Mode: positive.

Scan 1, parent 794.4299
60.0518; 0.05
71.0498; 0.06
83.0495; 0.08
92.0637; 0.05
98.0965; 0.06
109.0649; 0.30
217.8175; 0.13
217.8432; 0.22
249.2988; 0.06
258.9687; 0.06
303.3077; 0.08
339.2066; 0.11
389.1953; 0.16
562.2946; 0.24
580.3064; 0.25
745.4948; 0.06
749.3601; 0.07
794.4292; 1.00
[M+Na]+ of C39H65NO14; best candidate, uncertain: Leucomycin A5, CCCC(=O)OC1C(C)OC(OC2C(C)OC(OC3C(CC=O)CC(C)C(O)C=CC=CCC(C)OC(=O)CC(O)C3OC)C(O)C2N(C)C)CC1(C)O. Retention time: 364 s.

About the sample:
MS platform: Q Exactive HF
Preparation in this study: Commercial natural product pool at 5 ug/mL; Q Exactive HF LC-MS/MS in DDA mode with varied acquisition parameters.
Method: DDA, isolation window setting 2
Dose: 5 ug/mL
Material: commercial natural products pool
Title: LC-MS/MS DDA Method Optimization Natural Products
